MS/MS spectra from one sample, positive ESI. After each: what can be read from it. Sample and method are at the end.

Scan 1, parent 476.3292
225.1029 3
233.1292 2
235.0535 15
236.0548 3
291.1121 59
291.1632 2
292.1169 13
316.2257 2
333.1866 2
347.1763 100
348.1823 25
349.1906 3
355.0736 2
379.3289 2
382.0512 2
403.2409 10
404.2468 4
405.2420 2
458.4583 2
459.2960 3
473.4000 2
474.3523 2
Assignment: Tentatively bis(2,4-ditert-butylphenyl) hydrogen phosphite, CC(C)(C)c1ccc(OP(O)Oc2ccc(C(C)(C)C)cc2C(C)(C)C)c(C(C)(C)C)c1 (C28H43O3P, [M+NH4]+). tR 9.4 min.

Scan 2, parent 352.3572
198.0836 2
270.2781 100 C17H36NO+ loss of C6H10
271.2855 21
273.2870 2
311.3087 3
333.2044 3
350.3290 3
352.3536 12 C23H46NO+ (precursor)
Assignment: Tentative composition C23H46NO+. Confidence 0.59. tR 9.4 min.
Ranked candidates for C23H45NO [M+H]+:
  N-cyclohexylheptadecanamide, CCCCCCCCCCCCCCCCC(=O)NC1CCCCC1, p=35%
  none of these, p=65%

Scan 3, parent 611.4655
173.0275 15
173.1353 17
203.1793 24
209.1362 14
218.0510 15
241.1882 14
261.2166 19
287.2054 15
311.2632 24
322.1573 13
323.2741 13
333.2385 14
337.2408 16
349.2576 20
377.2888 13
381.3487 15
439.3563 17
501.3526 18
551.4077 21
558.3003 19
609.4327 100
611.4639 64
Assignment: Tentative composition C39H63O5+. This scan alone may not settle the call. Some main peaks are unassigned, so the spectrum may be mixed. tR 9.5 min.

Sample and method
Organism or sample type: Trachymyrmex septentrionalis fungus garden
MS platform: maXis
Material: fungus garden
Method: C18 reversed phase, ESI, maXis Q-TOF
Extract: dichloromethane/methanol
Data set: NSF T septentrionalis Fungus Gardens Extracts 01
